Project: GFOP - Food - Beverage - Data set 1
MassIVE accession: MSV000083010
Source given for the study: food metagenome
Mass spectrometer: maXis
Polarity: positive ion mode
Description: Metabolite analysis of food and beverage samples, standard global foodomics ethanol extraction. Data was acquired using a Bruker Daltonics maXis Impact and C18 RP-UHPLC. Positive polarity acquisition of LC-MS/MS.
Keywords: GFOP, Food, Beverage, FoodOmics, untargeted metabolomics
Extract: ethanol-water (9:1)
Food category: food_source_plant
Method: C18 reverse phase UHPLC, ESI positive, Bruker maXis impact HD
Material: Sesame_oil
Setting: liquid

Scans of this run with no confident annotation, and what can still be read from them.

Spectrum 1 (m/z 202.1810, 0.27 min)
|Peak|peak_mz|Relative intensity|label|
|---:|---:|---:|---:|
|1|84.080|11||
|2|85.067|16||
|3|102.093|100|C5H12NO+|
|4|108.047|6||
|5|110.087|7||
|6|123.117|8|C9H15+ loss of C2H9NO2|
|7|145.078|10||
|8|159.095|7||
|9|174.092|7||
|10|202.182|28|precursor|
Identity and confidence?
Tentatively 4-Hydroxy-1-(2-hydroxyethyl)-2,2,6,6-tetramethylpiperidine, CC1(C)CC(O)CC(C)(C)N1CCO or a related isomer (C11H23NO2, [M+H]+).
Chance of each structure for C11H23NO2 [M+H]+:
- 4-Hydroxy-1-(2-hydroxyethyl)-2,2,6,6-tetramethylpiperidine, CC1(C)CC(O)CC(C)(C)N1CCO 45%
- not listed 55%

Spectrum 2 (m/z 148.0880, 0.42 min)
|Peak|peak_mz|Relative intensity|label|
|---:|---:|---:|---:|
|1|93.045|8|C5H5N2+ loss of C3H5N|
|2|106.068|4||
|3|111.055|5||
|4|120.057|9|C6H6N3+ loss of C2H4|
|5|121.079|5||
|6|132.057|5|C7H6N3+ loss of CH4|
|7|133.064|100|C7H7N3+•|
|8|134.066|12||
|9|148.088|60|precursor|
What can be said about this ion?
Ion formula probably C8H10N3+.

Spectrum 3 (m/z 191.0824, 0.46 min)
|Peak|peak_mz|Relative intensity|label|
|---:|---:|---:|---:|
|1|131.061|30|C8H7N2+ loss of C2H4O2|
|2|132.069|33|C8H8N2+•|
|3|143.060|13|C9H7N2+ loss of CH4O2|
|4|145.077|26|C9H9N2+ loss of CH2O2|
|5|149.075|37||
|6|155.062|22|C10H7N2+ loss of 2 H2O|
|7|156.068|40|C10H8N2+•|
|8|173.072|100|C10H9N2O+ loss of H2O|
|9|174.080|26|C10H10N2O+•|
|10|191.082|79|precursor|
Identity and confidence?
C10H11N2O2+; most likely C10H10N2O2 as [M+H]+. No structure assigned.
Chance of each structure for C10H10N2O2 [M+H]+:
- [O-][NH+]1C=CC=CC1=C1C=CC=C[NH+]1[O-] 17%
- not listed 83%
